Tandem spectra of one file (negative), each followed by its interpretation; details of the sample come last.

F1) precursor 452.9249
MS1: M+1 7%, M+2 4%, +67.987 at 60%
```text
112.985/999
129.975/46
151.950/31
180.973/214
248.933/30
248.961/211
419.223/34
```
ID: Reads as inorganic or metal-containing ion. Retention 19.7 min. CE 25.

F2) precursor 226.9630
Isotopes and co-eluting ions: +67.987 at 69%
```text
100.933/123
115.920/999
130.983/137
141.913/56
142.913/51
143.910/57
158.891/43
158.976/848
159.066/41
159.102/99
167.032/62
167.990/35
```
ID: Reads as inorganic or metal-containing ion. Retention 19.7 min. CE 25.

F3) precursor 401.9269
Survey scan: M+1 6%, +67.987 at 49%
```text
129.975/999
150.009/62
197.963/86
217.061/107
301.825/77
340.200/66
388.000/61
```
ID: Probably not a sample metabolite as such: salt cluster ion, C5H5NO13Na5-. A better scan would help confirm this. Retention 19.8 min. CE 25.

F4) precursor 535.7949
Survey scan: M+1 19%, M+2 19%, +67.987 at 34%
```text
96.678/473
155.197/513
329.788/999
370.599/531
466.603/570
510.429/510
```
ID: Reads as inorganic or metal-containing ion. A better scan would help confirm this. Retention 19.8 min. CE 25.

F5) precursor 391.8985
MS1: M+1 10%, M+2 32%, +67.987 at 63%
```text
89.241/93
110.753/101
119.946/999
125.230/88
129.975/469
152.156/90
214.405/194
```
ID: Reads as inorganic or metal-containing ion. A better scan would help confirm this. Retention 19.8 min. CE 25.

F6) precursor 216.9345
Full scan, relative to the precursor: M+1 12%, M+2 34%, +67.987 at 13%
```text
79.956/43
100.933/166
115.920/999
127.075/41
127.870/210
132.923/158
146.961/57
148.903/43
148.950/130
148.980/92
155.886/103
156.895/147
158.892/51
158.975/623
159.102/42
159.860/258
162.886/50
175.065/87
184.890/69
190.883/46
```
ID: Reads as inorganic or metal-containing ion. Retention 19.7 min. CE 25.

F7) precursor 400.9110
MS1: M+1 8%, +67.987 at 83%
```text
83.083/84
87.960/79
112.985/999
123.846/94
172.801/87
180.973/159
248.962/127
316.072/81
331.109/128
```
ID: Probably not a sample metabolite as such: salt cluster ion, C6O6F9NaK-. Retention 20.0 min. CE 25.

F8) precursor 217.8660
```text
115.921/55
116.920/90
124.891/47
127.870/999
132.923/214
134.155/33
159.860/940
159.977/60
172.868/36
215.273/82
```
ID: Reads as inorganic or metal-containing ion. Retention 19.9 min. CE 25.

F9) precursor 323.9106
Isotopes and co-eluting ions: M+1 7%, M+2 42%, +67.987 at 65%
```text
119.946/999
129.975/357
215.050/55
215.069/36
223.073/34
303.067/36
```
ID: Reads as inorganic or metal-containing ion. A better scan would help confirm this. Retention 19.8 min. CE 25.

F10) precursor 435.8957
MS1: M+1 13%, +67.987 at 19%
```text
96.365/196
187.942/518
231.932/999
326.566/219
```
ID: Reads as inorganic or metal-containing ion. A better scan would help confirm this. Retention 19.8 min. CE 25.

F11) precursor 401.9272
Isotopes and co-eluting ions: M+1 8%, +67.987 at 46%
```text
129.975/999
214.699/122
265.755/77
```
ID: Probably not a sample metabolite as such: salt cluster ion, C5H5NO13Na5-. A better scan would help confirm this. Retention 19.9 min. CE 25.

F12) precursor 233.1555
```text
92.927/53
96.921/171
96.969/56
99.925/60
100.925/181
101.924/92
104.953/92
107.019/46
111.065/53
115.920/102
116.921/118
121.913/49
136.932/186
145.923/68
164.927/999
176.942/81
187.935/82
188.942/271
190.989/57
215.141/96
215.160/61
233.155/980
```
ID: Reads as inorganic or metal-containing ion. The spectrum may be mixed. Retention 19.8 min. CE 25.

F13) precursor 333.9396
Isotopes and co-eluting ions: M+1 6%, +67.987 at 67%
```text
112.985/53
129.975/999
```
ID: Reads as inorganic or metal-containing ion. A better scan would help confirm this. Retention 19.9 min. CE 25.

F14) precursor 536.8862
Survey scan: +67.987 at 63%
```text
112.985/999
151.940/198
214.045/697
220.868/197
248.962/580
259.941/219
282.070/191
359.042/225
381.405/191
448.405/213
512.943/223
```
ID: Reads as inorganic or metal-containing ion. A better scan would help confirm this. Retention 19.8 min. CE 25.

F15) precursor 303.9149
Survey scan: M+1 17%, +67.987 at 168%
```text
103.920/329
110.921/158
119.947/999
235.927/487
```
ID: Reads as inorganic or metal-containing ion. A better scan would help confirm this. Retention 20.0 min. CE 25.

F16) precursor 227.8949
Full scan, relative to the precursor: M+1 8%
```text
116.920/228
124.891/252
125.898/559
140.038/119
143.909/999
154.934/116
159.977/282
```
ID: Reads as inorganic or metal-containing ion. Retention 20.0 min. CE 25.

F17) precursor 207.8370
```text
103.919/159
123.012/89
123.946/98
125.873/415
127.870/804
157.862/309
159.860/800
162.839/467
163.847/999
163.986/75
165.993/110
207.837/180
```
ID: Reads as inorganic or metal-containing ion. Retention 19.9 min. CE 25.

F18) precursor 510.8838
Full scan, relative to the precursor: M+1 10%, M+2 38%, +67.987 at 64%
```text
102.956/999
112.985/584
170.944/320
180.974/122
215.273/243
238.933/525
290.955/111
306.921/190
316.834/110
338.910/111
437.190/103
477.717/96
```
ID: Reads as inorganic or metal-containing ion. Retention 19.8 min. CE 25.

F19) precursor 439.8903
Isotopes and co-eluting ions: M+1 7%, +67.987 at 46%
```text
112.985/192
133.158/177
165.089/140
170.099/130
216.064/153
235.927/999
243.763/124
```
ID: Reads as inorganic or metal-containing ion. A better scan would help confirm this. Retention 19.9 min. CE 25.

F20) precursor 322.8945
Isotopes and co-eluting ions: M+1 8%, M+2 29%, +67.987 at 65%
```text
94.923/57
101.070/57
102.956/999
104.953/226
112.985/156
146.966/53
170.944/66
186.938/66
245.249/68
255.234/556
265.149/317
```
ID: Reads as inorganic or metal-containing ion. Retention 20.0 min. CE 25.

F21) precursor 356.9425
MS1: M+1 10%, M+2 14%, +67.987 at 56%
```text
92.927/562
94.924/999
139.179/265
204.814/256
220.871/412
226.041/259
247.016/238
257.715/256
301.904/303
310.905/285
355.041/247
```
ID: Reads as inorganic or metal-containing ion. Retention 19.8 min. CE 25.

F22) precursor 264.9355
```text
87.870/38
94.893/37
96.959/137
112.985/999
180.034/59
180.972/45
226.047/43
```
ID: Reads as inorganic or metal-containing ion. A better scan would help confirm this. The spectrum may be mixed. Retention 20.0 min. CE 25.

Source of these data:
Species: Homo sapiens
Instrument: ABI Sciex 6600 TripleTOF
Genotype: circLARP2 knockout
Strain: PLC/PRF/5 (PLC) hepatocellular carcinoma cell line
Material: Cultured cells
Sample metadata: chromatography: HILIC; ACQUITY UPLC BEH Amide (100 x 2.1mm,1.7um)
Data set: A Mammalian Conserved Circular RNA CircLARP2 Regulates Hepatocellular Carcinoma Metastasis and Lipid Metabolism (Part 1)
